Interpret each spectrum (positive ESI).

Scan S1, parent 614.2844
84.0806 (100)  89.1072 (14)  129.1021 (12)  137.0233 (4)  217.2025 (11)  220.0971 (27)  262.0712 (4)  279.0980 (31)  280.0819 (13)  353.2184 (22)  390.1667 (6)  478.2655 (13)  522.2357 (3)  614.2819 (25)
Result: Ranked ion formulas (unconfirmed): C33H41N3NaO7+, score 0.67. If right, neutral C33H41N3O7, [M+Na]+. Assuming C33H41N3NaO7+: main product ions: 280.0819 C13H14NO6+, 279.0980 C13H15N2O5+, 220.0971 C12H14NO3+, 137.0233 C7H5O3+, 129.1021 C6H13N2O+, 89.1072 C4H13N2+, 84.0806 C5H10N+. RT = 366 s

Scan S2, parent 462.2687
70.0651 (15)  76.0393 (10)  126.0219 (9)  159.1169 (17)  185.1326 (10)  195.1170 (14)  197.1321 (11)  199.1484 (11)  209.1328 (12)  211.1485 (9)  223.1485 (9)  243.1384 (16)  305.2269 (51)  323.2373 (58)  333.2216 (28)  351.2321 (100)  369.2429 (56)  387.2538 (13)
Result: Tentative composition C26H40NO4S+. Possibly formed in the source. Estimated probability 0.83. RT = 367 s.
Peaks: 70.0651 = C4H8N+ | 76.0393 = C2H6NO2+ | 126.0219 = C2H8NO3S+ | 159.1169 = C12H15+ | 185.1326 = C14H17+ | 195.1170 = C15H15+ | 197.1321 = C15H17+ | 199.1484 = C15H19+ | 209.1328 = C16H17+ | 211.1485 = C16H19+ | 223.1485 = C17H19+ | 243.1384 = C16H19O2+ | 305.2269 = C23H29+ | 323.2373 = C23H31O+ | 333.2216 = C24H29O+ | 351.2321 = C24H31O2+ | 369.2429 = C24H33O3+ loss of C2H7NOS | 387.2538 = C24H35O4+ loss of C2H5NS

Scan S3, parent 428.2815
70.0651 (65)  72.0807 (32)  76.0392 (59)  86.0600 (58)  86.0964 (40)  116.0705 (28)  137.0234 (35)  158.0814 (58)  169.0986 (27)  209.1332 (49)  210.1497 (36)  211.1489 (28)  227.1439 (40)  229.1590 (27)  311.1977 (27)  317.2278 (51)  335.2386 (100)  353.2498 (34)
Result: Tentative composition C26H38NO4+. This scan alone may not settle the call. Estimated probability 0.73. RT = 367 s.
Structure candidates for C26H41NO6 [M+H-2H2O]+, most likely first: 7-oxo-glycodeoxycholate, CC(CCC(=O)NCC(=O)O)C1CCC2C3C(=O)CC4CC(O)CCC4(C)C3CC(O)C12C (0.28) | other (0.72)
Peaks: 70.0651 = C4H8N+ | 72.0807 = C4H10N+ | 76.0392 = C2H6NO2+ | 86.0600 = C4H8NO+ | 86.0964 = C5H12N+ | 116.0705 = C5H10NO2+ | 137.0234 = C7H5O3+ | 158.0814 = C7H12NO3+ | 209.1332 = C16H17+ | 210.1497 = C12H20NO2+ | 211.1489 = C16H19+ | 227.1439 = C16H19O+ | 229.1590 = C16H21O+

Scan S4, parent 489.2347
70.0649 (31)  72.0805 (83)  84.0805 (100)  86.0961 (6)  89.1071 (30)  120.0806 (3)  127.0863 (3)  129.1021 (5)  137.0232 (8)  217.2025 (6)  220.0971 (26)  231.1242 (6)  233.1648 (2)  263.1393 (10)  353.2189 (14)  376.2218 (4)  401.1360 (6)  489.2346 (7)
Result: [M+H]+ of C24H32N4O7, probably Cepaciachelin, NCCCCNC(=O)C(CCCCNC(=O)c1cccc(O)c1O)NC(=O)c1cccc(O)c1O. Likely class: Benzene and substituted derivatives. Estimated probability 0.72. RT = 368 s.
Structure candidates for C24H32N4O7 [M+H]+, most likely first: Cepaciachelin, NCCCCNC(=O)C(CCCCNC(=O)c1cccc(O)c1O)NC(=O)c1cccc(O)c1O (0.72) | other (0.28)
Peaks: 70.0649 = C4H8N+ | 72.0805 = C4H10N+ (*CCCCN) | 84.0805 = C5H10N+ | 86.0961 = C5H12N+ | 89.1071 = C4H13N2+ (*NCCCCN) | 129.1021 = C6H13N2O+ | 137.0232 = C7H5O3+ (*C(=O)c1cccc(O)c1O) | 217.2025 = C10H25N4O+ | 220.0971 = C12H14NO3+ | 231.1242 = C12H15N4O+ | 263.1393 = C14H19N2O3+ | 353.2189 = C17H29N4O4+ | 401.1360 = C20H21N2O7+ (*C(=O)C(CCCCNC(=O)c1cccc(O)c1O)NC(=O)c1cccc(O)c1O) | 489.2346 = C24H33N4O7+ precursor

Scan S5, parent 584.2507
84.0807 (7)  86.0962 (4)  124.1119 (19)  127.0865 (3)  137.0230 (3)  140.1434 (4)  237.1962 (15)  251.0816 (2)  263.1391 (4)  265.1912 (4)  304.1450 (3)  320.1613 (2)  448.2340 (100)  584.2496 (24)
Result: Low-mass fragments fit 124.1119 C8H14N+, 84.0807 C5H10N+. RT = 369 s

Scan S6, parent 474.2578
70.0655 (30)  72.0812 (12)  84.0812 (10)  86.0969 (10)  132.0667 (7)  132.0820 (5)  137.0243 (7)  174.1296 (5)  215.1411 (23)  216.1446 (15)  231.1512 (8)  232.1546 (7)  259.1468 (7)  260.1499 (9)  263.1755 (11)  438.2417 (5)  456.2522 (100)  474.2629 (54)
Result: Low-mass fragments fit 86.0969 C5H12N+, 84.0812 C5H10N+, 72.0812 C4H10N+, 70.0655 C4H8N+. Commonly read as 70.0655 (proline immonium), though other structures fit. RT = 369 s

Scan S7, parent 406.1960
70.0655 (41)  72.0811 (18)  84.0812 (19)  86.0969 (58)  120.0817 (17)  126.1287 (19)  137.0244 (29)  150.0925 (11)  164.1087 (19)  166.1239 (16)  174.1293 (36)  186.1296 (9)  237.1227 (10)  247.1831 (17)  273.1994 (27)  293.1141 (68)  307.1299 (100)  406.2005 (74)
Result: Low-mass fragments fit 86.0969 C5H12N+, 84.0812 C5H10N+, 72.0811 C4H10N+, 70.0655 C4H8N+. Commonly read as 86.0969 (leucine or isoleucine immonium), 84.0812 (lysine or pipecolate immonium), 70.0655 (proline immonium), though other structures fit. RT = 369 s

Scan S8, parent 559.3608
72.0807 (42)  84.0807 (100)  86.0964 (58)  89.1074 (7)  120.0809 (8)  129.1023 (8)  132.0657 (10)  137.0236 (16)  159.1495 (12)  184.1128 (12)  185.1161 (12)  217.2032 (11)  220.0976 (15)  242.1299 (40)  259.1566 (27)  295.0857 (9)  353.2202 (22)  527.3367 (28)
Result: Low-mass fragments fit 159.1495 C8H19N2O+, 132.0657 C5H10NO3+, 129.1023 C6H13N2O+, 120.0809 C8H10N+, 89.1074 C4H13N2+, 86.0964 C5H12N+, 84.0807 C5H10N+, 72.0807 C4H10N+. Commonly read as 86.0964 (leucine or isoleucine immonium), 84.0807 (lysine or pipecolate immonium), though other structures fit. RT = 370 s

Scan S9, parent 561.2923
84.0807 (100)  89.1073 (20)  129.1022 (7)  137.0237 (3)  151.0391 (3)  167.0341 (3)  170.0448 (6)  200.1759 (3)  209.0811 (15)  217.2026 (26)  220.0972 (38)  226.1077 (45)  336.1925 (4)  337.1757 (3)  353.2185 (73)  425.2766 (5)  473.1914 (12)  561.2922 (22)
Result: Low-mass fragments fit 170.0448 C7H8NO4+, 129.1022 C6H13N2O+, 89.1073 C4H13N2+, 84.0807 C5H10N+. Commonly read as 84.0807 (lysine or pipecolate immonium), though other structures fit. Ranked ion formulas (unconfirmed): C28H41N4O8+, score 0.28. RT = 370 s

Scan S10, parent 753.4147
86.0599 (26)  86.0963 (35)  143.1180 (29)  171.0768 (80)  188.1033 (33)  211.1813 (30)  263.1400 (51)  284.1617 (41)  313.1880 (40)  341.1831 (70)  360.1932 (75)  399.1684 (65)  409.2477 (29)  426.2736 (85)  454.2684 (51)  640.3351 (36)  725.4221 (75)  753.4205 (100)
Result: Low-mass fragments fit 171.0768 C7H11N2O3+, 143.1180 C7H15N2O+, 86.0963 C5H12N+, 86.0599 C4H8NO+. Commonly read as 86.0963 (leucine or isoleucine immonium), though other structures fit. Ranked ion formulas (unconfirmed): C34H57N8O11+, score 0.11. RT = 370 s

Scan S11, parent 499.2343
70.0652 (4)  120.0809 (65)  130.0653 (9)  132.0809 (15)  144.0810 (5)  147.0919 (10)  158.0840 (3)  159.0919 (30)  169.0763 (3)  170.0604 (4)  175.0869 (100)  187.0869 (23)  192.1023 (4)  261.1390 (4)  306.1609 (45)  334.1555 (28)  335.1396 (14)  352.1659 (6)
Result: Tentatively NC(Cc1ccccc1)C(=O)NC(Cc1c[nH]c2ccccc12)C(=O)NC(Cc1ccccc1)C(=O)O or a related isomer (C29H30N4O4, [M+H]+). Likely class: Polypeptides. Estimated probability 0.60. RT = 370 s.
Structure candidates for C29H30N4O4 [M+H]+, most likely first: NC(Cc1ccccc1)C(=O)NC(Cc1c[nH]c2ccccc12)C(=O)NC(Cc1ccccc1)C(=O)O (0.60) | NC(Cc1c[nH]c2ccccc12)C(=O)NC(Cc1ccccc1)C(=O)NC(Cc1ccccc1)C(=O)O (0.04) | other (0.36)
Peaks: 120.0809 = C8H10N+ | 130.0653 = C9H8N+ | 132.0809 = C9H10N+ | 144.0810 = C10H10N+ | 147.0919 = C9H11N2+ | 159.0919 = C10H11N2+ | 175.0869 = C10H11N2O+ | 187.0869 = C11H11N2O+ | 192.1023 = C11H14NO2+ | 261.1390 = C18H17N2+ | 306.1609 = C19H20N3O+ | 334.1555 = C20H20N3O2+ | 335.1396 = C20H19N2O3+ | 352.1659 = C20H22N3O3+

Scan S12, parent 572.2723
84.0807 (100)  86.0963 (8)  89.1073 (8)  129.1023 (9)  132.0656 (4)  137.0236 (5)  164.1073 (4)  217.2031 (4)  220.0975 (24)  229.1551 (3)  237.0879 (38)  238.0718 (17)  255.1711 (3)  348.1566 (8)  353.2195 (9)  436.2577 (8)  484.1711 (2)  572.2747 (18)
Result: Low-mass fragments fit 129.1023 C6H13N2O+, 89.1073 C4H13N2+, 86.0963 C5H12N+, 84.0807 C5H10N+. Commonly read as 84.0807 (lysine or pipecolate immonium), though other structures fit. Ranked ion formulas (unconfirmed): C28H38N5O8+, score 0.11. RT = 371 s

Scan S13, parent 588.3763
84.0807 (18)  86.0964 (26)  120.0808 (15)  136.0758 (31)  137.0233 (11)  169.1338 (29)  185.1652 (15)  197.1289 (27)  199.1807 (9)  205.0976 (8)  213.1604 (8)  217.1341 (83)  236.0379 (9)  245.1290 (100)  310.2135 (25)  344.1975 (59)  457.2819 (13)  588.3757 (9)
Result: Tentatively CCC(C)C(NC(=O)C1CCCN1C(=O)C(N)Cc1ccccc1)C(=O)NC(CC(C)C)C(=O)NC(C(=O)O)C(C)C or a related isomer (C31H49N5O6, [M+H]+). Likely class: Polypeptides. Estimated probability 0.51. RT = 371 s.
Peaks: 84.0807 = C5H10N+ | 86.0964 = C5H12N+ | 120.0808 = C8H10N+ | 136.0758 = C8H10NO+ | 137.0233 = C7H5O3+ | 169.1338 = C9H17N2O+ | 185.1652 = C10H21N2O+ | 197.1289 = C10H17N2O2+ | 199.1807 = C11H23N2O+ | 205.0976 = C11H13N2O2+ | 213.1604 = C11H21N2O2+ | 217.1341 = C13H17N2O+ | 245.1290 = C14H17N2O2+ | 310.2135 = C16H28N3O3+ | 344.1975 = C19H26N3O3+ | 457.2819 = C25H37N4O4+ | 588.3757 = C31H50N5O6+ precursor

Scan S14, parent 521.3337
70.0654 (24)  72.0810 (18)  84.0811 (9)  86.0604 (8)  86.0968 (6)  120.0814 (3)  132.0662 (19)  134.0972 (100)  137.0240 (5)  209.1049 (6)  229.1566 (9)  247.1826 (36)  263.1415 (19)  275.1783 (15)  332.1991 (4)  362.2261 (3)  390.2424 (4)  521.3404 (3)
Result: Low-mass fragments fit 86.0968 C5H12N+, 86.0604 C4H8NO+, 84.0811 C5H10N+, 72.0810 C4H10N+, 70.0654 C4H8N+. Commonly read as 70.0654 (proline immonium), though other structures fit. RT = 371 s

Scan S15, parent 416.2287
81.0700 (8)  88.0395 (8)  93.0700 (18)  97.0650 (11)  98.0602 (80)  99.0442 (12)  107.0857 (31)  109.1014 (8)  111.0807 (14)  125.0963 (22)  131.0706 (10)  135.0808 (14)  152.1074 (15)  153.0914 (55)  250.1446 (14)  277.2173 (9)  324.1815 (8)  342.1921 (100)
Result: Tentative composition C20H34NO8+. The call may need more than this one scan. Estimated probability 0.53. RT = 372 s.
Peaks: 81.0700 = C6H9+ | 93.0700 = C7H9+ | 97.0650 = C6H9O+ | 99.0442 = C5H7O2+ | 107.0857 = C8H11+ | 109.1014 = C8H13+ | 111.0807 = C7H11O+ | 125.0963 = C8H13O+ | 131.0706 = C6H11O3+ | 135.0808 = C9H11O+ | 152.1074 = C9H14NO+ | 153.0914 = C9H13O2+ | 250.1446 = C14H20NO3+ | 277.2173 = C18H29O2+ | 324.1815 = C17H26NO5+ loss of C3H8O3 | 342.1921 = C17H28NO6+ loss of C3H6O2

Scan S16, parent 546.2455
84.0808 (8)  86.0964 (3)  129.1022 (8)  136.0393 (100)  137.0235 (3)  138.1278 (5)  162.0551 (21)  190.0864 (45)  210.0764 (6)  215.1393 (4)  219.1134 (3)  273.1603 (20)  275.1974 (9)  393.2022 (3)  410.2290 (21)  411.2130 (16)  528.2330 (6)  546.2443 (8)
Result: Ion C27H36N3O9+, likely [M+H]+ of C27H35N3O9; structure open. Estimated probability 0.80. RT = 372 s.
Peaks: 84.0808 = C5H10N+ | 129.1022 = C6H13N2O+ | 136.0393 = C7H6NO2+ | 138.1278 = C9H16N+ | 162.0551 = C9H8NO2+ | 190.0864 = C11H12NO2+ | 210.0764 = C10H12NO4+ | 273.1603 = C16H21N2O2+ | 275.1974 = C13H27N2O4+ | 410.2290 = C20H32N3O6+ | 411.2130 = C20H31N2O7+ | 528.2330 = C27H34N3O8+ loss of H2O | 546.2443 = C27H36N3O9+ precursor

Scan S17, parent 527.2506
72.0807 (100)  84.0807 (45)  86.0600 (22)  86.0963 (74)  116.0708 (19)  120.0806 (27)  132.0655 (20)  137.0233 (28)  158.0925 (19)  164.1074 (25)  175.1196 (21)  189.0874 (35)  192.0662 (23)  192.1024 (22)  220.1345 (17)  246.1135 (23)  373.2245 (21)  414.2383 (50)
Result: Low-mass fragments fit 164.1074 C10H14NO+, 158.0925 C6H12N3O2+, 132.0655 C5H10NO3+, 120.0806 C8H10N+, 116.0708 C5H10NO2+, 86.0963 C5H12N+, 86.0600 C4H8NO+, 84.0807 C5H10N+, 72.0807 C4H10N+. Commonly read as 120.0806 (phenylalanine immonium), 86.0963 (leucine or isoleucine immonium), 84.0807 (lysine or pipecolate immonium), though other structures fit. Ranked ion formulas (unconfirmed): C27H35N4O7+, score 0.36. RT = 372 s

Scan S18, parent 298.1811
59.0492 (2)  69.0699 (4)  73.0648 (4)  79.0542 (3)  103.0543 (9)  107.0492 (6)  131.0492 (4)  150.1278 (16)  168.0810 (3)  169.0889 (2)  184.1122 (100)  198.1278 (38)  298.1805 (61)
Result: Ion C19H24NO2+, likely [M]+ of C19H24NO2; structure open. Estimated probability 0.74. RT = 373 s.
Peaks: 69.0699 = C5H9+ | 103.0543 = C8H7+ | 107.0492 = C7H7O+ | 150.1278 = C10H16N+ | 184.1122 = C13H14N+ | 198.1278 = C14H16N+ | 298.1805 = C19H24NO2+ precursor

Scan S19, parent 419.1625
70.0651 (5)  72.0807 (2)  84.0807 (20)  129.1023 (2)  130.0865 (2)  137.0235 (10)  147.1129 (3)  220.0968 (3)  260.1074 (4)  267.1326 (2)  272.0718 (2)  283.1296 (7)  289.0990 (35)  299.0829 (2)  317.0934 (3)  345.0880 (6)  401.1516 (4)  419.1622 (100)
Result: Precursor loses H2O to 401.1516. Low-mass fragments fit 147.1129 C6H15N2O2+, 130.0865 C6H12NO2+, 129.1023 C6H13N2O+, 84.0807 C5H10N+, 72.0807 C4H10N+, 70.0651 C4H8N+. Commonly read as 84.0807 (lysine or pipecolate immonium), though other structures fit. RT = 373 s

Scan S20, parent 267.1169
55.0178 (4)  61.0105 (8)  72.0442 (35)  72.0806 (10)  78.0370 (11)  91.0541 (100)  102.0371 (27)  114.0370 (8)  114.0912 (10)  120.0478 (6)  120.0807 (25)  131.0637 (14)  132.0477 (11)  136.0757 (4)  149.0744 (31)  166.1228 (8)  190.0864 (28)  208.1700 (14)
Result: [M+H]+ of C13H18N2O2S; best candidate, uncertain: 3-[(2-phenylacetyl)amino]-N-(2-sulfanylethyl)propanamide, O=C(CCNC(=O)Cc1ccccc1)NCCS. Estimated probability 0.63. RT = 373 s.
Structure candidates for C13H18N2O2S [M+H]+, most likely first: 3-[(2-phenylacetyl)amino]-N-(2-sulfanylethyl)propanamide, O=C(CCNC(=O)Cc1ccccc1)NCCS (0.63) | other (0.37)
Peaks: 61.0105 = C2H5S+ | 72.0442 = C3H6NO+ | 72.0806 = C4H10N+ | 78.0370 = C2H8NS+ | 91.0541 = C7H7+ | 102.0371 = C4H8NS+ | 114.0370 = C5H8NS+ | 114.0912 = C6H12NO+ | 120.0478 = C4H10NOS+ | 120.0807 = C8H10N+ | 131.0637 = C5H11N2S+ | 132.0477 = C5H10NOS+ | 136.0757 = C8H10NO+ | 149.0744 = C5H13N2OS+ | 166.1228 = C10H16NO+ | 190.0864 = C11H12NO2+ loss of C2H7NS

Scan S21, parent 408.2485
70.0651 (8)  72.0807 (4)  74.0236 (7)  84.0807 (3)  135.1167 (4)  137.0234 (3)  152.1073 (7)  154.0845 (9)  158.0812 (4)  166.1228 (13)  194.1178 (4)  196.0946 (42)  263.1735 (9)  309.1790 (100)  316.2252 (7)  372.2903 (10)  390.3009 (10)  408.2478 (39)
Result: Low-mass fragments fit 166.1228 C10H16NO+, 152.1073 C9H14NO+, 74.0236 C2H4NO2+, 70.0651 C4H8N+. RT = 373 s

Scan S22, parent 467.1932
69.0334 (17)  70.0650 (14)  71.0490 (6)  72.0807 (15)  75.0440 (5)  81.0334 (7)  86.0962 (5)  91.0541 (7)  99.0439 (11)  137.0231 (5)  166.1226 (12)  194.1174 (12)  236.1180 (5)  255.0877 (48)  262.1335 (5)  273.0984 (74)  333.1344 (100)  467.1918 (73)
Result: Tentatively Cc1cc2nc3c(=O)n(Cc4ccccc4)c(=O)nc-3n(CC(O)C(O)C(O)CO)c2cc1C or a related isomer (C24H26N4O6, [M+H]+). Likely class: Pteridines and derivatives. Estimated probability 0.51. RT = 373 s.
Structure candidates for C24H26N4O6 [M+H]+, most likely first: Cc1cc2nc3c(=O)n(Cc4ccccc4)c(=O)nc-3n(CC(O)C(O)C(O)CO)c2cc1C (0.41) | other (0.59)
Peaks: 69.0334 = C4H5O+ | 70.0650 = C4H8N+ | 71.0490 = C4H7O+ | 72.0807 = C4H10N+ | 75.0440 = C3H7O2+ | 81.0334 = C5H5O+ | 86.0962 = C5H12N+ | 91.0541 = C7H7+ | 99.0439 = C5H7O2+ | 137.0231 = C7H5O3+ | 166.1226 = C10H16NO+ | 194.1174 = C11H16NO2+ | 236.1180 = C15H14N3+ | 255.0877 = C13H11N4O2+ | 262.1335 = C17H16N3+ | 273.0984 = C13H13N4O3+ | 467.1918 = C24H27N4O6+ precursor

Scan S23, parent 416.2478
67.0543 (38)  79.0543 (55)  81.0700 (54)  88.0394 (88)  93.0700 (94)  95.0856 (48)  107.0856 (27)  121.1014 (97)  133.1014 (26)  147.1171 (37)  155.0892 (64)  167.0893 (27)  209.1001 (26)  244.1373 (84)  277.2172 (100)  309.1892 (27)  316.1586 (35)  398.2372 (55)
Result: Ion C21H38NO5S+, likely [M+H]+ of C21H37NO5S; structure open. Estimated probability 0.80. RT = 374 s.
Structure candidates for C21H37NO5S [M+H]+, most likely first: CCCCCC(O)C(C=C=CCCCCCCCC(=O)O)SCC(N)C(=O)O (in silico) (0.10) | other (0.90)
Peaks: 67.0543 = C5H7+ | 79.0543 = C6H7+ | 81.0700 = C6H9+ | 88.0394 = C3H6NO2+ | 93.0700 = C7H9+ | 95.0856 = C7H11+ | 107.0856 = C8H11+ | 121.1014 = C9H13+ | 133.1014 = C10H13+ | 147.1171 = C11H15+ | 155.0892 = C9H15S+ | 167.0893 = C10H15S+ | 209.1001 = C12H17OS+ | 244.1373 = C12H22NO2S+ | 277.2172 = C18H29O2+ | 309.1892 = C18H29O2S+ | 316.1586 = C15H26NO4S+ | 398.2372 = C21H36NO4S+ loss of H2O

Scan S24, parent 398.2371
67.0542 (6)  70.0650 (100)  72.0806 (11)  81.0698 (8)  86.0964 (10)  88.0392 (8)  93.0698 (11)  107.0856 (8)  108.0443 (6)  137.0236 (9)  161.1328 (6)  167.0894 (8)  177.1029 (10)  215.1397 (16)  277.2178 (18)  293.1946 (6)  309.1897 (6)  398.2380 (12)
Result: Tentative composition C21H36NO4S+. This ion alone may not settle the call. Estimated probability 0.78. RT = 374 s.
Peaks: 67.0542 = C5H7+ | 70.0650 = C4H8N+ | 72.0806 = C4H10N+ | 81.0698 = C6H9+ | 86.0964 = C5H12N+ | 88.0392 = C3H6NO2+ | 93.0698 = C7H9+ | 107.0856 = C8H11+ | 108.0443 = C6H6NO+ | 137.0236 = C7H5O3+ | 161.1328 = C12H17+ | 167.0894 = C10H15S+ | 293.1946 = C18H29OS+ | 398.2380 = C21H36NO4S+ precursor

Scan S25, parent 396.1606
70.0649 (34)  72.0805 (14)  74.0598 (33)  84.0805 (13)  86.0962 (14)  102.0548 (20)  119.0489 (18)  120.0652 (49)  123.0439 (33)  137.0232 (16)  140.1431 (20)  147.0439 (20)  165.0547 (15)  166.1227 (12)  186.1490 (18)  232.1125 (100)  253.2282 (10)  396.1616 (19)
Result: Low-mass fragments fit 166.1227 C10H16NO+, 140.1431 C9H18N+, 123.0439 C7H7O2+, 120.0652 C4H10NO3+, 102.0548 C4H8NO2+, 86.0962 C5H12N+, 84.0805 C5H10N+, 74.0598 C3H8NO+, 72.0805 C4H10N+, 70.0649 C4H8N+. Commonly read as 70.0649 (proline immonium), though other structures fit. Ranked ion formulas (unconfirmed): C26H22NO3+, score 0.45. RT = 374 s

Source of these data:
Species: Burkholderia
Acquired on: Orbitrap ID-X
Extract: butanol
Method: Orbitrap ID-X LC-MS/MS
Medium: 2S4G
Study: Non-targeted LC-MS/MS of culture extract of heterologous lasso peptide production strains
Tags: Lasso Peptides, Heterologous Production, Natural Products
